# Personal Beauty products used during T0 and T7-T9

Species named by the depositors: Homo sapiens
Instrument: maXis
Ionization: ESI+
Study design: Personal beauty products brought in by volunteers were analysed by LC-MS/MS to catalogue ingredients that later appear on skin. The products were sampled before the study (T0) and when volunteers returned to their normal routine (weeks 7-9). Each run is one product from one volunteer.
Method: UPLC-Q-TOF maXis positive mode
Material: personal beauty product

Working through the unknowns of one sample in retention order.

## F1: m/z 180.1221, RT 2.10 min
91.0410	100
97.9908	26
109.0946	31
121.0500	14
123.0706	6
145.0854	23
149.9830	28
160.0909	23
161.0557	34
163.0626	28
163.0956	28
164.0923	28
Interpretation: Precursor loses NH3 to 163.0956, H2O + NH3 to 145.0854. No formula scored well. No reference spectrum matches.

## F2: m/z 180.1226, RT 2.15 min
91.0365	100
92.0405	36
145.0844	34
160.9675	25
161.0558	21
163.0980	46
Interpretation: Tentative composition C7H18NO4+. Much of the strong signal is not assigned to this ion.

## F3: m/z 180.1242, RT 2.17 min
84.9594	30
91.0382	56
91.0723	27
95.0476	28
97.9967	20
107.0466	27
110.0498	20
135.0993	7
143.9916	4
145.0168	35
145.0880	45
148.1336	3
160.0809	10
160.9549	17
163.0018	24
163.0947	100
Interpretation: Precursor loses H2O + NH3 to 145.0880. Low-mass fragments fit 91.0382 C3H7O3+. No formula scored well. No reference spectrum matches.

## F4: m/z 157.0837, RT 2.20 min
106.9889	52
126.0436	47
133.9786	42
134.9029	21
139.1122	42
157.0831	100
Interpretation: Tentative composition C6H14NaO3+. Another ion of the same compound would help confirm this. Much of the strong signal is not assigned to this ion.

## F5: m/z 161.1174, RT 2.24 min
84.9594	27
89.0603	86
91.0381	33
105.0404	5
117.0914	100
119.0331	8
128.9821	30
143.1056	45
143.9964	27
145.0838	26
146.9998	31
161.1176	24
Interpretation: C8H17O3+; most likely C8H16O3 as [M+H]+. No structure assigned.
Annotated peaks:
  89.0603 C4H9O2+ (loss of C4H8O)
  91.0381 C3H7O3+ (loss of C5H10)
  117.0914 C6H13O2+ (loss of C2H4O)
  143.1056 C8H15O2+ (loss of H2O)
  161.1176 C8H17O3+ (precursor)

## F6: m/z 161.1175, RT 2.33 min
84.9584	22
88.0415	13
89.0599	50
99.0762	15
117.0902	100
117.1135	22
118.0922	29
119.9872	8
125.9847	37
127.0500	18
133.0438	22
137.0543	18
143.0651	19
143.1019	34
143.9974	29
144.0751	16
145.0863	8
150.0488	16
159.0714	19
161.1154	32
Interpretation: Tentative composition C8H17O3+. Much of the strong signal is not assigned to this ion.

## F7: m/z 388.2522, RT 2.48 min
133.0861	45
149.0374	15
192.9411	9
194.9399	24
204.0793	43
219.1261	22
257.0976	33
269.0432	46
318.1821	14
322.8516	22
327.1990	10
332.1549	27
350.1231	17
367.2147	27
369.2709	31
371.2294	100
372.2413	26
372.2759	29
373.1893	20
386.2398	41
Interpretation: Tentative composition C16H38NO9+. This scan alone may not settle the call. Much of the strong signal is not assigned to this ion.

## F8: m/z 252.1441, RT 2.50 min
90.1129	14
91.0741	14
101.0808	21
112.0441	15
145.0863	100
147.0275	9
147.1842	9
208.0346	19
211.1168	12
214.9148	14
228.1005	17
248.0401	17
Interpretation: Low-mass fragments fit 101.0808 C3H9N4+, 91.0741 C4H11O2+. Ranked ion formulas (unconfirmed): C10H22NO6+ (33% of fragment height). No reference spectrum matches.

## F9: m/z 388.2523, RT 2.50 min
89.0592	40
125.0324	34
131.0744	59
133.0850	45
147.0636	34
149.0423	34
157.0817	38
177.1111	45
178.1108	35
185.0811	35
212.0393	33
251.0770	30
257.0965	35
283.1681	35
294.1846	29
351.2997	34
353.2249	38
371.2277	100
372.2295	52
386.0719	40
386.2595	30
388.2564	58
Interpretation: Tentative composition C16H38NO9+. This scan alone may not settle the call. Much of the strong signal is not assigned to this ion.

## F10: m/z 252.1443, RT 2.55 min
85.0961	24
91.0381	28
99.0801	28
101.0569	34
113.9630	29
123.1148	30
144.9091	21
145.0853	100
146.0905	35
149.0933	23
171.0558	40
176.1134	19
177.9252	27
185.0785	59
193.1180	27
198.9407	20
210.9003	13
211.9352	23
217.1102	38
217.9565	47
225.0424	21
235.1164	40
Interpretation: Precursor loses NH3 to 235.1164. Low-mass fragments fit 91.0381 C3H7O3+. No formula scored well. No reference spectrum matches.

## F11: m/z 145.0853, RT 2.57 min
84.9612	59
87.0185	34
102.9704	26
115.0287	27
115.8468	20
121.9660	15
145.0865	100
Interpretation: Tentative composition C7H13O3+. This scan alone may not settle the call. Much of the strong signal is not assigned to this ion.

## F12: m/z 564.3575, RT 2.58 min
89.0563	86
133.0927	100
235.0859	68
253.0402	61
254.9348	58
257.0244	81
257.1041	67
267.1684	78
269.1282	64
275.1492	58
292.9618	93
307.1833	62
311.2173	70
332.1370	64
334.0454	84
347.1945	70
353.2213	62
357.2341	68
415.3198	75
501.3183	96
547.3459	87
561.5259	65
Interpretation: Composition C24H54NO13+; not identified further. This scan alone may not settle the call.

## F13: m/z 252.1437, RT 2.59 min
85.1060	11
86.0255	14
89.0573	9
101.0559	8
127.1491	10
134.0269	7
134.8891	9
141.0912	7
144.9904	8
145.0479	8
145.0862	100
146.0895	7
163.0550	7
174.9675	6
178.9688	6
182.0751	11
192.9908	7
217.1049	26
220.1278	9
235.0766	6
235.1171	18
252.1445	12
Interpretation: Tentative composition C10H22NO6+.
Annotated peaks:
  127.1491 C9H19+
  141.0912 C8H13O2+
  145.0862 C7H13O3+
  217.1049 C10H17O5+ (loss of H2O + NH3)
  235.1171 C10H19O6+ (loss of NH3)
  252.1445 C10H22NO6+ (precursor)

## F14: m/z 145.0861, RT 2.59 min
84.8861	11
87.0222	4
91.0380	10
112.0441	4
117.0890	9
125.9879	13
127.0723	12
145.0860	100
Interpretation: Tentative composition C7H13O3+.

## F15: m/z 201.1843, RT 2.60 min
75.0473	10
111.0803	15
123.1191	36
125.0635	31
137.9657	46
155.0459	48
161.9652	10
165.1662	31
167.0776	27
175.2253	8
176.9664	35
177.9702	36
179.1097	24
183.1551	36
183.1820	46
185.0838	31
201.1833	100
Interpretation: Tentative composition C12H25O2+. This scan alone may not settle the call. Much of the strong signal is not assigned to this ion.

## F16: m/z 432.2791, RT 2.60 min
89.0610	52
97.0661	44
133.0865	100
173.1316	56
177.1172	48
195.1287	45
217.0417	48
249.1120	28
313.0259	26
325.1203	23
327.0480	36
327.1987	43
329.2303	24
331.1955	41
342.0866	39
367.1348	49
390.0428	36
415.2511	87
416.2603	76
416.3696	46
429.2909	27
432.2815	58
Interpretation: Composition C18H42NO10+; not identified further. This scan alone may not settle the call.

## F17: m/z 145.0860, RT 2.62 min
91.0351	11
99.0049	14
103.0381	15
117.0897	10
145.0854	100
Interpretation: C7H13O3+; most likely C7H12O3 as [M+H]+. No structure assigned.

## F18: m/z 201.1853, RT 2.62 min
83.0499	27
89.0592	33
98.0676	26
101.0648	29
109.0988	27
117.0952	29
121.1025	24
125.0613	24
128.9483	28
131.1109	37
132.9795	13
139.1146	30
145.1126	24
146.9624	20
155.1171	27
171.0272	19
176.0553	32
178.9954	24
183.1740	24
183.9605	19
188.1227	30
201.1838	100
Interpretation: Tentative composition C12H25O2+. Much of the strong signal is not assigned to this ion.

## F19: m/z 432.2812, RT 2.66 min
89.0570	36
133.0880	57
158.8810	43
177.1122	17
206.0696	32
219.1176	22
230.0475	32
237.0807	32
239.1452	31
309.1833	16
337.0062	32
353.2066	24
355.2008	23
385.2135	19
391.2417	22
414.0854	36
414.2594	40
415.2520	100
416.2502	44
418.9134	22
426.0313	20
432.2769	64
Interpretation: Composition C18H42NO10+; not identified further. This scan alone may not settle the call. Much of the strong signal is not assigned to this ion.

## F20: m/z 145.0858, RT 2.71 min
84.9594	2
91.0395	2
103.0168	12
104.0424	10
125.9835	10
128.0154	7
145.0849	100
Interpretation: Tentative composition C7H13O3+.

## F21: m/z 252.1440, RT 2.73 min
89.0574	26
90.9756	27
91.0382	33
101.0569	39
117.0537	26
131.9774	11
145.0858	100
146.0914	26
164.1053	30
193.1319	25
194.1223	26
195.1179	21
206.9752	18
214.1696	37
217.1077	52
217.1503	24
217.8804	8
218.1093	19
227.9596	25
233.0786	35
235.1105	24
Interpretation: Precursor loses H2O + NH3 to 217.1077. Low-mass fragments fit 117.0537 C5H9O3+, 91.0382 C3H7O3+. No formula scored well. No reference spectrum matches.

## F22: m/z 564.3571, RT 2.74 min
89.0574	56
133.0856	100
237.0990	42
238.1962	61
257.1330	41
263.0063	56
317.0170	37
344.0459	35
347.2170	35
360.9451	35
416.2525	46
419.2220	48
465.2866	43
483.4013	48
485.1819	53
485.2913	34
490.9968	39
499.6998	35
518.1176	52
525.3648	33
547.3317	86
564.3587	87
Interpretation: Tentative composition C24H54NO13+. This scan alone may not settle the call.
